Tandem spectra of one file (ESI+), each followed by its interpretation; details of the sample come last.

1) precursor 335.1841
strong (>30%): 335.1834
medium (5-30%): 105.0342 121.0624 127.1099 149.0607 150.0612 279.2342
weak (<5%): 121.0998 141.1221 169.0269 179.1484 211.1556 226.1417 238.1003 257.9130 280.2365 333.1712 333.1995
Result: Tentative composition C17H28NaO5+. Another ion of the same compound would help confirm this. Elutes at 274 s.

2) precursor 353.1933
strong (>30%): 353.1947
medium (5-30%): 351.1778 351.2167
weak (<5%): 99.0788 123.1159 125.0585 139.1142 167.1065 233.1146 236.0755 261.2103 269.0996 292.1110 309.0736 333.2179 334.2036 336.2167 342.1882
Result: By mass alone: 123.1159 C9H15+. No formula scored well. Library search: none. Elutes at 275 s.

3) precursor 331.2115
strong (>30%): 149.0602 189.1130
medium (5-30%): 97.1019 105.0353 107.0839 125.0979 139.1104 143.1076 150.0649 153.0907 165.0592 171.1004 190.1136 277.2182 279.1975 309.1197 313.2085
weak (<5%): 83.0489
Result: Tentative composition C17H31O6+. A better scan would help confirm this. Elutes at 275 s.
Assigned peaks: 171.1004 C9H15O3+; 153.0907 C9H13O2+; 149.0602 C9H9O2+; 139.1104 C9H15O+; 83.0489 C5H7O+

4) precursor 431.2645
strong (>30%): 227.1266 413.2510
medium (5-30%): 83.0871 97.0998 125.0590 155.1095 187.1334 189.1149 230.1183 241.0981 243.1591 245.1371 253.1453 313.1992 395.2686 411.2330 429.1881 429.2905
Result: Losses from the precursor: H2O to 413.2510. No formula scored well. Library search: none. Elutes at 277 s.

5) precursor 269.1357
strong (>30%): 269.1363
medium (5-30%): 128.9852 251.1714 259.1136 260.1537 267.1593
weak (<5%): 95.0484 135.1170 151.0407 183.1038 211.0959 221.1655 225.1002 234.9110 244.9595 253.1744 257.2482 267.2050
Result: Composition C12H22NaO5+; not identified further. Another ion of the same compound would help confirm this. Elutes at 278 s.

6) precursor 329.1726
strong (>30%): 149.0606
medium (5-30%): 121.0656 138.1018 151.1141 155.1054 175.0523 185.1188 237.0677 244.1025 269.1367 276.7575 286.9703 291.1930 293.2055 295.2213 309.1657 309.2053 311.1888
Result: Losses from the precursor: HF to 309.1657. By mass alone: 138.1018 C7H12N3+. No formula scored well. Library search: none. Elutes at 281 s.

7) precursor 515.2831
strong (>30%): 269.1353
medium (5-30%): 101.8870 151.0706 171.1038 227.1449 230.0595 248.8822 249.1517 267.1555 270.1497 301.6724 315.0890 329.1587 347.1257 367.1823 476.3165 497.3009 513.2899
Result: Tentative composition C24H44NaO10+. Another ion of the same compound would help confirm this. Elutes at 283 s.
Assigned peaks: 329.1587 C16H25O7+; 269.1353 C12H22NaO5+; 267.1555 C13H24NaO4+

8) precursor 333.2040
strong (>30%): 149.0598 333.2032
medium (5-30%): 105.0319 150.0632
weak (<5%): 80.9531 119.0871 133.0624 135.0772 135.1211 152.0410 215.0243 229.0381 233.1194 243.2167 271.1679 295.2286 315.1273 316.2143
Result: Composition C20H29O4+; not identified further. A better scan would help confirm this. Elutes at 285 s.
Assigned peaks: 333.2032 C20H29O4+ precursor; 149.0598 C9H9O2+

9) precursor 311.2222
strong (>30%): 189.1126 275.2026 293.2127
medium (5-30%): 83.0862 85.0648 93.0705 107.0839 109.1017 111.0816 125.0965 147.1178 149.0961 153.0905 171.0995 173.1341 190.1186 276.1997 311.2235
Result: Composition C18H31O4+; not identified further. Another ion of the same compound would help confirm this. Elutes at 285 s.

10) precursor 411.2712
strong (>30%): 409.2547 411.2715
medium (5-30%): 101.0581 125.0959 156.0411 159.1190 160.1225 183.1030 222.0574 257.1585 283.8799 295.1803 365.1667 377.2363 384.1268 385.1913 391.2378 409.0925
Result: By mass alone: 125.0959 C8H13O+. No formula scored well. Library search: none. Elutes at 286 s.

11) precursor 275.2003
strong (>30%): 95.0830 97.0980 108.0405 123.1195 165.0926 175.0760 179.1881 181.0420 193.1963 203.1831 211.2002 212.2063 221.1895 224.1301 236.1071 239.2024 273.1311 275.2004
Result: Tentative composition C18H27O2+. Much of the strong signal is not assigned to this ion. Elutes at 286 s.

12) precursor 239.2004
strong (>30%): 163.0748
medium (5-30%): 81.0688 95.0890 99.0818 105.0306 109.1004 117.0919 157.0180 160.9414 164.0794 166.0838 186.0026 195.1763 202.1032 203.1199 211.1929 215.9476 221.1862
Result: Tentative composition C15H27O2+. Much of the strong signal is not assigned to this ion. Elutes at 287 s.

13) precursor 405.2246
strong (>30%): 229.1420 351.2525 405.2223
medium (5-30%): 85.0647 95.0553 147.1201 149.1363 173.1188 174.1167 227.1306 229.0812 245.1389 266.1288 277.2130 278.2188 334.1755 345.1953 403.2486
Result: By mass alone: 85.0647 C5H9O+. No formula scored well. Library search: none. Elutes at 288 s.

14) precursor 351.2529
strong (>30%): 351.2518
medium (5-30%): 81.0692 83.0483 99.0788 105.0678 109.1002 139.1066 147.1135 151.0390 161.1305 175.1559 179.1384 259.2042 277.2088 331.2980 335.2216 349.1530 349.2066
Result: Tentative composition C21H35O4+. Elutes at 288 s.

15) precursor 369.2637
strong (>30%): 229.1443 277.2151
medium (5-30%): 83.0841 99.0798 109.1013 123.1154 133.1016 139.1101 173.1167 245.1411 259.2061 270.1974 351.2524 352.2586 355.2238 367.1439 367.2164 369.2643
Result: Tentative composition C21H37O5+. Elutes at 289 s.
Assigned peaks: 369.2643 C21H37O5+ precursor; 352.2586 C21H36O4+•; 351.2524 C21H35O4+ loss of H2O; 277.2151 C18H29O2+ loss of C3H8O3; 259.2061 C18H27O+; 173.1167 C9H17O3+; 133.1016 C10H13+; 123.1154 C9H15+; 109.1013 C8H13+; 99.0798 C6H11O+

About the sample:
Organism: Homo sapiens
Acquired on: maXis
Preparation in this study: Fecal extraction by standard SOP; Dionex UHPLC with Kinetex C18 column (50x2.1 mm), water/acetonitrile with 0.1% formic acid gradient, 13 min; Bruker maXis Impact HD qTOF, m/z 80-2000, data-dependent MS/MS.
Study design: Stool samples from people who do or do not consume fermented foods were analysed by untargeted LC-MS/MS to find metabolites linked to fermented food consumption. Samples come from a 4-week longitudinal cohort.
This injection: material: feces
Data set: Danone fermentation study
